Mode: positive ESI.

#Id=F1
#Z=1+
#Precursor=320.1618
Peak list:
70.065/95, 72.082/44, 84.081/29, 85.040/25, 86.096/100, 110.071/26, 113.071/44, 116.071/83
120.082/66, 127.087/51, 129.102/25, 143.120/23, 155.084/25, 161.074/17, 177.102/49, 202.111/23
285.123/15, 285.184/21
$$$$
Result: Tentative composition C13H26N3O4S+. (p = 0.76). Retention 2.0 min.
Candidates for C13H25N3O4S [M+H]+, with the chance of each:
Gly-Met-Ile, CCC(C)C(NC(=O)C(CCSC)NC(=O)CN)C(=O)O 12%
other 88%
Peak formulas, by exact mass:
202.111 C12H14N2O+•
177.102 C10H13N2O+
161.074 C6H13N2OS+
129.102 C6H13N2O+
127.087 C6H11N2O+
116.071 C5H10NO2+
113.071 C5H9N2O+
110.071 C5H8N3+
86.096 C5H12N+
85.040 C3H5N2O+
84.081 C5H10N+
72.082 C4H10N+
70.065 C4H8N+

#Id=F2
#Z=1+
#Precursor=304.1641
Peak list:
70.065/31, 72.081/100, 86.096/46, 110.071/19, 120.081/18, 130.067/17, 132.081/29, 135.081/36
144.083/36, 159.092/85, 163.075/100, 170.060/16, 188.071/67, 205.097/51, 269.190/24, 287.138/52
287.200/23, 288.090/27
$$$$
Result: [M+H]+ of C16H21N3O3; a weak lead is Val-trp, CC(C)C(N)C(=O)NC(Cc1c[nH]c2ccccc12)C(=O)O or something close to it. (p = 0.59). Retention 2.0 min.
Candidates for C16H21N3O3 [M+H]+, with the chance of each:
Val-trp, CC(C)C(N)C(=O)NC(Cc1c[nH]c2ccccc12)C(=O)O 59%
tryptophylvaline, CC(C)C(NC(=O)C(N)Cc1c[nH]c2ccccc12)C(=O)O 4%
other 37%
Peak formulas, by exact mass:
287.138 C16H19N2O3+
205.097 C11H13N2O2+
188.071 C11H10NO2+
170.060 C11H8NO+
163.075 C10H11O2+
159.092 C10H11N2+
135.081 C9H11O+
132.081 C9H10N+
120.081 C8H10N+
110.071 C5H8N3+
86.096 C5H12N+
72.081 C4H10N+
70.065 C4H8N+

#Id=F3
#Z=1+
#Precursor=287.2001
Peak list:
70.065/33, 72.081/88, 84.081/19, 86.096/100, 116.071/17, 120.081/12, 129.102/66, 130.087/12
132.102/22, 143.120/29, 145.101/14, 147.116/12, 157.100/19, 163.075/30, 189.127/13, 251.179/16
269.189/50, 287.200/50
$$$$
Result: Precursor loses H2O to 269.189, 2 H2O to 251.179. Small ions: 147.116 C11H15+, 145.101 C11H13+, 86.096 C5H12N+, 84.081 C5H10N+, 72.081 C4H10N+, 70.065 C4H8N+. Retention 2.0 min.

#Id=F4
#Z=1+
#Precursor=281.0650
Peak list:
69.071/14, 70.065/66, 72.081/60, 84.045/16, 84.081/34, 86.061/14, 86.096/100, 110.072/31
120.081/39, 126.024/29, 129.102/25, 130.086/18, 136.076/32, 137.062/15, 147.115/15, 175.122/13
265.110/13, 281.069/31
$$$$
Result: Tentative composition C12H10N4NaO3+. Another ion of the same compound would help confirm this. Retention 2.0 min.

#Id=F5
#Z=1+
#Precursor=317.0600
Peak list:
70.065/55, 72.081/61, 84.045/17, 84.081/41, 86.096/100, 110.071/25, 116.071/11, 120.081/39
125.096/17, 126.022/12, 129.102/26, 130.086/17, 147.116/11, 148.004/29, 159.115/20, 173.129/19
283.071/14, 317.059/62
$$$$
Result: Tentative composition C10H18N2NaO4S2+. Another ion of the same compound would help confirm this. (p = 0.67). Retention 2.1 min.
Peak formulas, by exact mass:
317.059 C10H18N2NaO4S2+ (precursor)
283.071 C10H16N2NaO4S+
173.129 C8H17N2O2+
130.086 C6H12NO2+
129.102 C6H13N2O+
126.022 C2H8NO3S+
125.096 C8H13O+
120.081 C8H10N+
116.071 C5H10NO2+
86.096 C5H12N+
84.081 C5H10N+
84.045 C4H6NO+
72.081 C4H10N+
70.065 C4H8N+

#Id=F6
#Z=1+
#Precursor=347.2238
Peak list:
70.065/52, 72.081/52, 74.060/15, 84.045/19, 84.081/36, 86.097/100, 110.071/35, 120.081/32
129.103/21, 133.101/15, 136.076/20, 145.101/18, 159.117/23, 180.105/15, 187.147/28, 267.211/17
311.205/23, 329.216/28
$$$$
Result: Small ions: 159.117 C12H15+, 145.101 C11H13+, 133.101 C10H13+, 120.081 C8H10N+, 86.097 C5H12N+, 84.081 C5H10N+, 84.045 C4H6NO+, 74.060 C3H8NO+, 72.081 C4H10N+, 70.065 C4H8N+. Retention 2.1 min.

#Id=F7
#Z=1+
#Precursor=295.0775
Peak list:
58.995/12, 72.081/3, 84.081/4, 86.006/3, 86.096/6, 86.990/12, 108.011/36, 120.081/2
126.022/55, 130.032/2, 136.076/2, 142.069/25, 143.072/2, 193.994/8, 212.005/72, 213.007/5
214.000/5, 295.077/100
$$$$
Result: C10H19N2O4S2+; most likely C10H18N2O4S2 as [M+H]+. No structure assigned. Class: Carboxylic acids and derivatives. (p = 0.81). Retention 2.0 min.
Candidates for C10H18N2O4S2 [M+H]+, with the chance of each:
CCC(C)C1=NC(C(=O)NCCS(=O)(=O)O)CS1 48%
other 52%
Peak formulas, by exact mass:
295.077 C10H19N2O4S2+ (precursor)
214.000 C8H8NO2S2+
212.005 C5H10NO4S2+
193.994 C5H8NO3S2+
142.069 C7H12NS+
126.022 C2H8NO3S+
108.011 C2H6NO2S+
86.990 C3H3OS+
86.096 C5H12N+
86.006 C3H4NS+
84.081 C5H10N+
58.995 C2H3S+

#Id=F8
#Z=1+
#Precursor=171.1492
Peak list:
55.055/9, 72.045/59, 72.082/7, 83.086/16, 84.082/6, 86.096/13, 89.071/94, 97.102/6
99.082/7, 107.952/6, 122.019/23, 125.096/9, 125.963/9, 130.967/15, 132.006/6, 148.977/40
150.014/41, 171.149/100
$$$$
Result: Tentatively 3-Cyclohexyl-1,1-dimethylurea, CN(C)C(=O)NC1CCCCC1 (C9H18N2O, [M+H]+). (p = 0.61). Retention 2.0 min.
Candidates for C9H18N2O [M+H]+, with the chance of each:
3-Cyclohexyl-1,1-dimethylurea, CN(C)C(=O)NC1CCCCC1 61%
other 39%
Peak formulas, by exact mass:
171.149 C9H19N2O+ (precursor)
125.096 C8H13O+
97.102 C7H13+
89.071 C3H9N2O+
86.096 C5H12N+
84.082 C5H10N+
83.086 C6H11+
72.082 C4H10N+
72.045 C3H6NO+
55.055 C4H7+

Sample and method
Organism: Mus musculus
Acquired on: Q-Exactive
Preparation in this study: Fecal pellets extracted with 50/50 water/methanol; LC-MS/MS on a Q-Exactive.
Sample metadata: dose: 8 weeks; time: collection 6; setting: On counter; genotype: LDLR knockout; cage: 3; extract: 50/50 water/methanol; material: feces; treatment: room air control; medium: high-fat diet; latitude and longitude as deposited: 32.84 N, 117.26 W
Title: Mouse Fecal Metabolites
